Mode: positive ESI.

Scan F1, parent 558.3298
70.0656 <65>(C4H8N+) 72.0812 <8>(C4H10N+) 98.0602 <7>(C5H8NO+) 120.0810 <2> 126.0552 <7>(C6H8NO2+) 166.0865 <3> 167.1182 <2> 171.1495 <7>(C9H19N2O+) 195.1131 <4>(C10H15N2O2+) 199.1444 <5>(C10H19N2O2+) 263.1395 <65>(C14H19N2O3+) 360.1924 <100>(C19H26N3O4+)
Result: [M+H]+ of C29H43N5O6; probably CC(C)C(N)C(=O)NC(C(=O)N1CCCC1C(=O)N1CCCC1C(=O)NC(Cc1ccccc1)C(=O)O)C(C)C or a near isomer. Class: Polypeptides. Confidence 0.78. Retention 5.1 min.
Ranked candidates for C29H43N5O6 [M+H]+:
  CC(C)C(N)C(=O)NC(C(=O)N1CCCC1C(=O)N1CCCC1C(=O)NC(Cc1ccccc1)C(=O)O)C(C)C (0.78)
  none of these (0.22)

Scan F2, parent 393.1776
70.0655 <3>(C4H8N+) 86.0967 <3>(C5H12N+) 120.0809 <3>(C8H10N+) 122.0967 <4>(C8H12N+) 147.0918 <3>(C9H11N2+) 214.0978 <3>(C12H12N3O+) 243.0880 <44>(C12H11N4O2+) 244.0961 <5> 257.1032 <3> 259.1198 <4>(C13H15N4O2+) 295.1654 <15>(C15H23N2O4+) 306.1587 <4> 350.1722 <6>(C17H24N3O5+) 360.1448 <9> 375.1689 <3> 376.1508 <7>(C18H22N3O6+) 378.1541 <59>(C17H22N4O6+•) 393.1777 <100>(C18H25N4O6+ (precursor))
Result: [M+H]+ of C18H24N4O6, probably Cc1cc2c(cc1C)N(CC(O)C(O)C(O)CO)c1[nH]c(=O)[nH]c(=O)c1N2C. Confidence 0.72. Retention 5.6 min.
Ranked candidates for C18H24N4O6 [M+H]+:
  Cc1cc2c(cc1C)N(CC(O)C(O)C(O)CO)c1[nH]c(=O)[nH]c(=O)c1N2C (0.72)
  none of these (0.28)

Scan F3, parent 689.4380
70.0655 <44>(C4H8N+) 86.0967 <6>(C5H12N+) 110.0715 <50>(C5H8N3+) 138.0663 <5>(C6H8N3O+) 166.0615 <3> 178.1340 <14>(C10H16N3+) 183.1496 <13>(C10H19N2O+) 206.1289 <4>(C11H16N3O+) 211.1444 <9>(C11H19N2O2+) 223.1558 <42>(C11H19N4O+) 229.1551 <100>(C11H21N2O3+) 234.1248 <2> 251.1506 <42>(C12H19N4O2+) 364.2349 <2> 439.2926 <6> 461.2885 <4>
Result: [M+H]+ of C34H56N8O7; a weak lead is CC(C)CC(NC(=O)C1CCCN1C(=O)C(CC(C)C)NC(=O)C1CCCN1C(=O)C(CC(C)C)NC(=O)C(N)Cc1cnc[nH]1)C(=O)O or something close to it. Confidence 0.51. Retention 5.2 min.
Ranked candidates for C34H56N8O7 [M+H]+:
  CC(C)CC(NC(=O)C1CCCN1C(=O)C(CC(C)C)NC(=O)C1CCCN1C(=O)C(CC(C)C)NC(=O)C(N)Cc1cnc[nH]1)C(=O)O (0.31)
  CC(C)CC(N)C(=O)NC(Cc1cnc[nH]1)C(=O)NC(CC(C)C)C(=O)N1CCCC1C(=O)NC(CC(C)C)C(=O)N1CCCC1C(=O)O (0.04)
  none of these (0.65)

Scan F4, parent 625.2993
70.0656 <100>(C4H8N+) 72.0814 <2> 86.0970 <5>(C5H12N+) 116.0711 <3> 120.0810 <83>(C8H10N+) 131.0501 <2> 157.0973 <27>(C7H13N2O2+) 165.1026 <29>(C9H13N2O+) 166.0865 <8>(C9H12NO2+) 185.0925 <39>(C8H13N2O3+) 186.0921 <3> 203.1042 <2> 207.1140 <4> 242.0825 <5>(C14H12NO3+) 253.1192 <19> 259.1081 <7>(C14H15N2O3+) 276.1348 <18>(C14H18N3O3+) 350.1719 <77>(C17H24N3O5+)
Result: [M+H]+ of C31H40N6O8; a weak lead is NC(=O)CCC(NC(=O)C(N)Cc1ccccc1)C(=O)N1CCCC1C(=O)NC(CO)C(=O)NC(Cc1ccccc1)C(=O)O or something close to it. Class: Carboxylic acids and derivatives. Confidence 0.62. Retention 4.9 min.
Ranked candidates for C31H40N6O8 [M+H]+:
  NC(=O)CCC(NC(=O)C(N)Cc1ccccc1)C(=O)N1CCCC1C(=O)NC(CO)C(=O)NC(Cc1ccccc1)C(=O)O (0.62)
  none of these (0.38)

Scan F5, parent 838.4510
70.0656 <100>(C4H8N+) 86.0967 <5>(C5H12N+) 120.0814 <9>(C8H10N+) 127.0871 <7>(C6H11N2O+) 133.0612 <4>(C4H9N2O3+) 138.1278 <6>(C9H16N+) 155.0818 <56>(C7H11N2O2+) 183.1494 <56>(C10H19N2O+) 211.1449 <5>(C11H19N2O2+) 213.0878 <5> 217.1338 <17>(C13H17N2O+) 230.1140 <40>(C9H16N3O4+) 240.1721 <12> 245.1299 <9> 252.1347 <25>(C12H18N3O3+) 337.2241 <37>(C17H29N4O3+) 365.2183 <16> 794.6138 <4>
Result: [M+H]+ of C41H59N9O10; a weak lead is CCC(C)C(NC(=O)C1CCCN1C(=O)CNC(=O)C1CCCN1C(=O)C(Cc1ccccc1)NC(=O)C1CCCN1)C(=O)N1CCCC1C(=O)NC(CC(N)=O)C(=O)O or something close to it. Class: Peptidomimetics. Confidence 0.51. Retention 5.2 min.
Ranked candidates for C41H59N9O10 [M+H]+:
  CCC(C)C(NC(=O)C1CCCN1C(=O)CNC(=O)C1CCCN1C(=O)C(Cc1ccccc1)NC(=O)C1CCCN1)C(=O)N1CCCC1C(=O)NC(CC(N)=O)C(=O)O (0.42)
  CC(C)CC(NC(=O)C1CCCN1C(=O)CNC(=O)C1CCCN1C(=O)C(Cc1ccccc1)NC(=O)C1CCCN1)C(=O)N1CCCC1C(=O)NC(CC(N)=O)C(=O)O (in silico) (0.03)
  none of these (0.55)

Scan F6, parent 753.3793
70.0656 <100>(C4H8N+) 71.0688 <2> 72.0812 <5>(C4H10N+) 84.0446 <3> 86.0966 <9>(C5H12N+) 101.0713 <2> 115.0868 <35>(C5H11N2O+) 118.0864 <5>(C5H12NO2+) 198.1238 <8>(C9H16N3O2+) 226.1191 <62>(C10H16N3O3+) 240.0977 <2> 327.1677 <3> 338.1346 <3> 355.1615 <21> 396.2236 <3> 455.2133 <3> 472.2410 <14>
Result: Ion C33H53N8O12+, likely [M+H]+ of C33H52N8O12; structure open. Class: Polypeptides. Confidence 0.78. Retention 5.4 min.
Ranked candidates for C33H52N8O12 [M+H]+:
  CC(C)CC(NC(=O)CNC(=O)C1CCC(=O)N1)C(=O)N1CCCC1C(=O)NC(CCC(N)=O)C(=O)NC(CCC(=O)O)C(=O)NC(C(=O)O)C(C)C (in silico) (0.06)
  CCC(C)C(NC(=O)CNC(=O)C1CCC(=O)N1)C(=O)N1CCCC1C(=O)NC(CCC(N)=O)C(=O)NC(CCC(=O)O)C(=O)NC(C(=O)O)C(C)C (in silico) (0.04)
  none of these (0.90)

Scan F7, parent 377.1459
70.0656 <3> 186.1028 <5>(C11H12N3+) 214.0979 <6>(C12H12N3O+) 229.0977 <9>(C13H13N2O2+) 239.0820 <2> 243.0880 <6>(C12H11N4O2+) 244.0959 <39>(C12H12N4O2+•) 245.1039 <2> 257.1038 <100>(C13H13N4O2+) 282.0878 <7>(C15H12N3O3+) 300.0984 <4> 317.1139 <3> 360.1198 <24>(C17H18N3O6+) 377.1451 <19>(C17H21N4O6+ (precursor))
Result: [M+H]+ of C17H20N4O6, probably Riboflavin, Cc1cc2nc3c(=O)[nH]c(=O)nc-3n(CC(O)C(O)C(O)CO)c2cc1C. Class: Pteridines and derivatives. Confidence 0.81. Retention 5.4 min.
Ranked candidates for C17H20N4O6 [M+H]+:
  Riboflavin, Cc1cc2nc3c(=O)[nH]c(=O)nc-3n(CC(O)C(O)C(O)CO)c2cc1C (0.81)
  none of these (0.19)

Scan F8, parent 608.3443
70.0656 <100>(C4H8N+) 86.0966 <6>(C5H12N+) 87.0442 <4> 89.0600 <32> 116.0710 <19>(C5H10NO2+) 133.0863 <16> 183.1496 <40>(C10H19N2O+) 195.1131 <4> 209.1291 <3> 211.1446 <30>(C11H19N2O2+) 265.1302 <4> 283.1404 <3> 320.1608 <23>(C16H22N3O4+) 326.2076 <15>(C16H28N3O4+) 380.1942 <5>(C17H26N5O5+) 405.2521 <3> 433.2450 <4> 465.2803 <4>
Result: Ion C28H46N7O8+, likely [M+H]+ of C28H45N7O8; structure open. Confidence 0.78. Retention 5.4 min.

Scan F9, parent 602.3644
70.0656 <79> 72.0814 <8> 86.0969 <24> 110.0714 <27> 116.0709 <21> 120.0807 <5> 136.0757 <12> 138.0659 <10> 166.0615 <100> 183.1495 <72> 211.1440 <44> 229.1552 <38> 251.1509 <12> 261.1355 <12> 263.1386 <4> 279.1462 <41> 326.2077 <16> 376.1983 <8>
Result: Fragments with one fitting formula: 138.0659 C6H8N3O+, 136.0757 C8H10NO+, 120.0807 C8H10N+, 116.0709 C5H10NO2+, 110.0714 C5H8N3+, 86.0969 C5H12N+, 72.0814 C4H10N+, 70.0656 C4H8N+. Commonly read as 110.0714 (histidine immonium), 86.0969 (leucine or isoleucine immonium), 70.0656 (proline immonium), though other structures fit. No confident formula. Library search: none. Retention 5.5 min.

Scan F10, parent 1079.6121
70.0656 <100>(C4H8N+) 86.0967 <75>(C5H12N+) 98.0603 <23>(C5H8NO+) 126.0552 <19>(C6H8NO2+) 126.0915 <15>(C7H12NO+) 155.1183 <7>(C8H15N2O+) 167.1183 <14>(C9H15N2O+) 183.1497 <28>(C10H19N2O+) 195.1132 <16>(C10H15N2O2+) 200.1397 <61>(C9H18N3O2+) 211.1445 <17>(C11H19N2O2+) 215.1395 <36>(C10H19N2O3+) 228.1349 <16>(C10H18N3O3+) 230.1138 <11>(C9H16N3O4+) 280.2028 <9>(C15H26N3O2+) 308.1974 <38>(C16H26N3O3+) 325.1876 <9>(C15H25N4O4+) 391.2362 <12>(C21H27N8+)
Result: [M+H]+ of C49H82N12O15; a weak lead is CCC(C)C(NC(=O)C(N)CC(N)=O)C(=O)N1CCCC1C(=O)N1CCCC1C(=O)NC(CC(C)C)C(=O)NC(C(=O)NC(CCC(N)=O)C(=O)NC(C(=O)N1CCCC1C(=O)NC(C(=O)O)C(C)C)C(C)O)C(C)O or something close to it. Confidence 0.52. Retention 5.2 min.
Ranked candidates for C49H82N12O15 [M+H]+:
  CCC(C)C(NC(=O)C(N)CC(N)=O)C(=O)N1CCCC1C(=O)N1CCCC1C(=O)NC(CC(C)C)C(=O)NC(C(=O)NC(CCC(N)=O)C(=O)NC(C(=O)N1CCCC1C(=O)NC(C(=O)O)C(C)C)C(C)O)C(C)O (0.25)
  none of these (0.75)

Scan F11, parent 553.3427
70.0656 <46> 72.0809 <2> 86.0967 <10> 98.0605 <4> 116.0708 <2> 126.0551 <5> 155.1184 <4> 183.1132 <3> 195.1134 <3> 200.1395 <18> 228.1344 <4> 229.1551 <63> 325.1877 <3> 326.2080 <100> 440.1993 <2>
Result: Fragments with one fitting formula: 126.0551 C6H8NO2+, 86.0967 C5H12N+, 70.0656 C4H8N+. Commonly read as 70.0656 (proline immonium), though other structures fit. Ranked ion formulas (unconfirmed): C28H49N4O5S+ (score 0.23, explains 95%). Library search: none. Retention 5.1 min.

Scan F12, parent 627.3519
70.0656 <100>(C4H8N+) 86.0967 <8>(C5H12N+) 120.0812 <7>(C8H10N+) 127.0868 <19>(C6H11N2O+) 155.0818 <35>(C7H11N2O2+) 183.1498 <7>(C10H19N2O+) 217.1340 <19>(C13H17N2O+) 229.1552 <92>(C11H21N2O3+) 245.1291 <10>(C14H17N2O2+) 252.1340 <4> 270.1453 <2> 286.1766 <22>(C13H24N3O4+) 337.2251 <3> 365.2206 <3> 383.2296 <56>(C18H31N4O5+) 399.2029 <2>
Result: [M+H]+ of C32H46N6O7; probably Isoleucine, L-prolyl-phenylalanyl-prolylglycyl-prolyl-, CCC(C)C(NC(=O)C1CCCN1C(=O)CNC(=O)C1CCCN1C(=O)C(Cc1ccccc1)NC(=O)C1CCCN1)C(=O)O or a near isomer. Class: Polypeptides. Confidence 0.74. Retention 5.4 min.
Ranked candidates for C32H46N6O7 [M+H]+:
  Isoleucine, L-prolyl-phenylalanyl-prolylglycyl-prolyl-, CCC(C)C(NC(=O)C1CCCN1C(=O)CNC(=O)C1CCCN1C(=O)C(Cc1ccccc1)NC(=O)C1CCCN1)C(=O)O (0.74)
  none of these (0.26)

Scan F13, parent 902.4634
70.0656 <72>(C4H8N+) 86.0966 <8>(C5H12N+) 120.0809 <43>(C8H10N+) 167.0819 <12>(C8H11N2O2+) 183.1498 <4>(C10H19N2O+) 184.1087 <9>(C8H14N3O2+) 195.0766 <9>(C9H11N2O3+) 201.1230 <6>(C9H17N2O3+) 207.1132 <3> 212.1033 <44>(C9H14N3O3+) 217.0977 <4>(C12H13N2O2+) 229.1551 <100>(C11H21N2O3+) 235.1080 <3> 309.1463 <5>(C16H17N6O+) 332.1249 <8> 343.2000 <3> 350.1357 <12> 440.2513 <16>
Result: [M+H]+ of C42H63N9O13; a weak lead is CCC(C)C(NC(=O)C1CCCN1C(=O)C(CC(N)=O)NC(=O)C1CCCN1C(=O)C(NC(=O)C(CC(=O)O)NC(=O)C(CO)NC(=O)C(N)Cc1ccccc1)C(C)CC)C(=O)O or something close to it. Class: Peptidomimetics. Confidence 0.51. Retention 5.6 min.
Ranked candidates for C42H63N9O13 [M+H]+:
  CCC(C)C(NC(=O)C1CCCN1C(=O)C(CC(N)=O)NC(=O)C1CCCN1C(=O)C(NC(=O)C(CC(=O)O)NC(=O)C(CO)NC(=O)C(N)Cc1ccccc1)C(C)CC)C(=O)O (0.28)
  CCC(C)C(NC(=O)C(CC(=O)O)NC(=O)C(CO)NC(=O)C(N)Cc1ccccc1)C(=O)N1CCCC1C(=O)NC(CC(N)=O)C(=O)N1CCCC1C(=O)NC(CC(C)C)C(=O)O (in silico) (0.03)
  none of these (0.69)

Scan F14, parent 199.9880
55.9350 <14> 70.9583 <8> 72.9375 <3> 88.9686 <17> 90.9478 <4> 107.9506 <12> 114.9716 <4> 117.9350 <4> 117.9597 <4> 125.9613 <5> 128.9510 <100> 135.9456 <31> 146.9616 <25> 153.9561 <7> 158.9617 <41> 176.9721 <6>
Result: Likely inorganic or metal-containing ion. Confidence 0.80. Retention 5.0 min.

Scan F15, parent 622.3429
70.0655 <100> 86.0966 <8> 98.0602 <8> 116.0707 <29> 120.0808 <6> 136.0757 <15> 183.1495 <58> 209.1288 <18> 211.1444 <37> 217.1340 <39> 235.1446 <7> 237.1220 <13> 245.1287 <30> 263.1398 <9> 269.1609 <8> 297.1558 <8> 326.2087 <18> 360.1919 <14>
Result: Fragments with one fitting formula: 136.0757 C8H10NO+, 120.0808 C8H10N+, 116.0707 C5H10NO2+, 98.0602 C5H8NO+, 86.0966 C5H12N+, 70.0655 C4H8N+. Commonly read as 70.0655 (proline immonium), though other structures fit. No confident formula. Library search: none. Retention 5.6 min.

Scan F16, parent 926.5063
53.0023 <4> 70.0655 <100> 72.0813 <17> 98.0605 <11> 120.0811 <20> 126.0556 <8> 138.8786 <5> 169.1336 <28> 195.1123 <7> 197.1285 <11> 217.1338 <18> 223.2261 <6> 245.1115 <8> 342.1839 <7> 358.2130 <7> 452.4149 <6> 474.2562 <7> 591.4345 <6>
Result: Fragments with one fitting formula: 169.1336 C9H17N2O+, 126.0556 C6H8NO2+, 120.0811 C8H10N+, 98.0605 C5H8NO+, 72.0813 C4H10N+, 70.0655 C4H8N+. Commonly read as 120.0811 (phenylalanine immonium), 70.0655 (proline immonium), though other structures fit. No confident formula. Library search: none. Retention 5.5 min.

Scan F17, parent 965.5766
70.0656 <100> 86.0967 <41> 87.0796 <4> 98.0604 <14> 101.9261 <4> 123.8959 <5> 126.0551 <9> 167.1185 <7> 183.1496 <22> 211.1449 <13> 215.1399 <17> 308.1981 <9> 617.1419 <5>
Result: Fragments with one fitting formula: 167.1185 C9H15N2O+, 126.0551 C6H8NO2+, 98.0604 C5H8NO+, 86.0967 C5H12N+, 70.0656 C4H8N+. Commonly read as 86.0967 (leucine or isoleucine immonium), 70.0656 (proline immonium), though other structures fit. No confident formula. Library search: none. Retention 5.2 min.

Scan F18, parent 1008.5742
70.0656 <100>(C4H8N+) 72.0812 <12>(C4H10N+) 84.0446 <24>(C4H6NO+) 86.0967 <16>(C5H12N+) 101.0712 <37>(C4H9N2O+) 102.0556 <6>(C4H8NO2+) 115.0868 <22>(C5H11N2O+) 169.1339 <17>(C9H17N2O+) 197.1287 <24>(C10H17N2O2+) 198.1241 <15>(C9H16N3O2+) 226.1190 <85>(C10H16N3O3+) 230.1138 <26>(C9H16N3O4+) 242.1516 <6> 243.1336 <12>(C11H19N2O4+) 307.1793 <6> 325.1889 <7>(C16H21N8+) 339.2029 <21> 468.2483 <6>(C22H30N9O3+)
Result: Best ion formula, uncertain: C46H78N11O14+. Confidence 0.89. Retention 5.4 min.

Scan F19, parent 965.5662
53.0070 <4> 70.0656 <100>(C4H8N+) 86.0967 <45>(C5H12N+) 98.0602 <17>(C5H8NO+) 106.0851 <5> 126.0551 <14>(C6H8NO2+) 150.9682 <5> 183.1493 <33>(C10H19N2O+) 195.1138 <7>(C10H15N2O2+) 211.1447 <17>(C11H19N2O2+) 215.1395 <18>(C10H19N2O3+) 300.1735 <5> 308.1978 <10>(C16H26N3O3+) 689.0131 <6>
Result: Best ion formula, uncertain: C45H77N10O13+. Confidence 0.61. Retention 5.2 min.
Ranked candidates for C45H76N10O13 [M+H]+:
  CCC(C)C(N)C(=O)N1CCCC1C(=O)N1CCCC1C(=O)NC(CC(C)C)C(=O)NC(C(=O)NC(CCC(N)=O)C(=O)NC(C(=O)N1CCCC1C(=O)NC(C(=O)O)C(C)C)C(C)O)C(C)O (0.12)
  none of these (0.88)

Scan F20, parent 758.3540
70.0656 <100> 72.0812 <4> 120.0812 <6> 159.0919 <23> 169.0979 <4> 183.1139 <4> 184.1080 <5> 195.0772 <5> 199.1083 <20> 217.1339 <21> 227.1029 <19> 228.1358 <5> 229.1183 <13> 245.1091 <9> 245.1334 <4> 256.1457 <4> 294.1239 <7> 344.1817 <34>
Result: Fragments with one fitting formula: 159.0919 C10H11N2+, 120.0812 C8H10N+, 70.0656 C4H8N+. Commonly read as 159.0919 (tryptophan immonium), 70.0656 (proline immonium), though other structures fit. No confident formula. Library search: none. Retention 5.0 min.

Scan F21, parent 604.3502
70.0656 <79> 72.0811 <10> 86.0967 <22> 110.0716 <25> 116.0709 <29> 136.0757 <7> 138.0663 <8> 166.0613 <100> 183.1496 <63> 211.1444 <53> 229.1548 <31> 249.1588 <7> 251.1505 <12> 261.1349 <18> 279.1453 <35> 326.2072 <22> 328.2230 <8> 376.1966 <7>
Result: Fragments with one fitting formula: 138.0663 C6H8N3O+, 136.0757 C8H10NO+, 116.0709 C5H10NO2+, 110.0716 C5H8N3+, 86.0967 C5H12N+, 72.0811 C4H10N+, 70.0656 C4H8N+. Commonly read as 110.0716 (histidine immonium), 86.0967 (leucine or isoleucine immonium), 70.0656 (proline immonium), though other structures fit. Ranked ion formulas (unconfirmed): C34H46N5O5+ (score 0.15, explains 92%). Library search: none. Retention 5.5 min.

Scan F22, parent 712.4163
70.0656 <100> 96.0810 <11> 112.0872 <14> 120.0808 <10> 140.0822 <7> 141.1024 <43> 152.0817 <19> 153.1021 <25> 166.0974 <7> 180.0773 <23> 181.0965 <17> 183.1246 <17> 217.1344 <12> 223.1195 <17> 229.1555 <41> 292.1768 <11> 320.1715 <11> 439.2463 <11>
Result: Fragments with one fitting formula: 166.0974 C8H12N3O+, 153.1021 C8H13N2O+, 152.0817 C7H10N3O+, 141.1024 C7H13N2O+, 140.0822 C6H10N3O+, 120.0808 C8H10N+, 112.0872 C5H10N3+, 96.0810 C6H10N+, 70.0656 C4H8N+. Commonly read as 70.0656 (proline immonium), though other structures fit. No confident formula. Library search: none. Retention 5.1 min.

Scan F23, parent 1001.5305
70.0656 <89>(C4H8N+) 72.0812 <44>(C4H10N+) 84.0447 <8>(C4H6NO+) 86.0967 <17>(C5H12N+) 101.0714 <7>(C4H9N2O+) 127.0867 <14>(C6H11N2O+) 136.0760 <100>(C8H10NO+) 155.0817 <11>(C7H11N2O2+) 169.1339 <73>(C9H17N2O+) 181.0975 <40>(C9H13N2O2+) 197.1290 <50>(C10H17N2O2+) 215.1394 <48>(C10H19N2O3+) 227.1029 <7>(C10H15N2O4+) 241.0831 <7> 272.1613 <10>(C12H22N3O4+) 275.1026 <11>(C14H15N2O4+) 292.1300 <24>(C14H18N3O4+) 310.2113 <9>(C12H24N9O+)
Result: [M+H]+ of C47H72N10O14; probably CC(C)CC(NC(=O)C(NC(=O)C1CCCN1C(=O)C(CCC(=O)O)NC(=O)C(CCC(N)=O)NC(=O)C(N)Cc1ccc(O)cc1)C(C)C)C(=O)NCC(=O)N1CCCC1C(=O)NC(C(=O)O)C(C)C or a near isomer. Class: Carboxylic acids and derivatives. Confidence 0.73. Retention 5.3 min.
Ranked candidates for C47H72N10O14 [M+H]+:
  CC(C)CC(NC(=O)C(NC(=O)C1CCCN1C(=O)C(CCC(=O)O)NC(=O)C(CCC(N)=O)NC(=O)C(N)Cc1ccc(O)cc1)C(C)C)C(=O)NCC(=O)N1CCCC1C(=O)NC(C(=O)O)C(C)C (0.73)
  none of these (0.27)

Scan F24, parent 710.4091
55.0548 <5>(C4H7+) 70.0656 <60>(C4H8N+) 72.0812 <100>(C4H10N+) 86.0967 <47>(C5H12N+) 127.0868 <18>(C6H11N2O+) 155.0819 <20>(C7H11N2O2+) 169.1340 <19>(C9H17N2O+) 181.0976 <12>(C9H13N2O2+) 185.1653 <5>(C10H21N2O+) 197.1291 <8>(C10H17N2O2+) 199.1080 <12>(C9H15N2O3+) 209.0925 <11>(C10H13N2O3+) 215.1395 <63>(C10H19N2O3+) 227.1026 <6>(C10H15N2O4+) 272.1606 <18>(C12H22N3O4+) 280.1660 <14>(C14H22N3O3+) 308.1610 <5>(C15H22N3O4+) 393.2503 <8>
Result: [M+H]+ of C33H55N7O10; probably CC(C)CC(NC(=O)C(NC(=O)C1CCCN1C(=O)C(N)CCC(=O)O)C(C)C)C(=O)NCC(=O)N1CCCC1C(=O)NC(C(=O)O)C(C)C or a near isomer. Confidence 0.74. Retention 4.9 min.
Ranked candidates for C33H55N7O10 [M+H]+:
  CC(C)CC(NC(=O)C(NC(=O)C1CCCN1C(=O)C(N)CCC(=O)O)C(C)C)C(=O)NCC(=O)N1CCCC1C(=O)NC(C(=O)O)C(C)C (0.74)
  none of these (0.26)

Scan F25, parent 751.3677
70.0656 <100>(C4H8N+) 72.0812 <23>(C4H10N+) 120.0809 <9>(C8H10N+) 136.0759 <26>(C8H10NO+) 166.0866 <16>(C9H12NO2+) 169.1338 <27>(C9H17N2O+) 181.0977 <7>(C9H13N2O2+) 197.1288 <18>(C10H17N2O2+) 209.0925 <7>(C10H13N2O3+) 233.1289 <19>(C13H17N2O2+) 261.1238 <17>(C14H17N2O3+) 263.1395 <28>(C14H19N2O3+) 326.1720 <10>(C15H24N3O5+) 342.1836 <3> 360.1936 <4> 489.2367 <6>
Result: [M+H]+ of C38H50N6O10; a weak lead is CC(C)C(NC(=O)C1CCCN1C(=O)C(N)Cc1ccc(O)cc1)C(=O)NC(CCC(=O)O)C(=O)N1CCCC1C(=O)NC(Cc1ccccc1)C(=O)O or something close to it. Class: Carboxylic acids and derivatives. Confidence 0.63. Retention 5.4 min.
Ranked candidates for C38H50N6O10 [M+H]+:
  CC(C)C(NC(=O)C1CCCN1C(=O)C(N)Cc1ccc(O)cc1)C(=O)NC(CCC(=O)O)C(=O)N1CCCC1C(=O)NC(Cc1ccccc1)C(=O)O (0.63)
  none of these (0.37)

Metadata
Source: Blautia obeum
Acquired on: Q Exactive
Time: 48 h
Setting: anaerobic culture
Extract: methanol-water (1:1)
Method: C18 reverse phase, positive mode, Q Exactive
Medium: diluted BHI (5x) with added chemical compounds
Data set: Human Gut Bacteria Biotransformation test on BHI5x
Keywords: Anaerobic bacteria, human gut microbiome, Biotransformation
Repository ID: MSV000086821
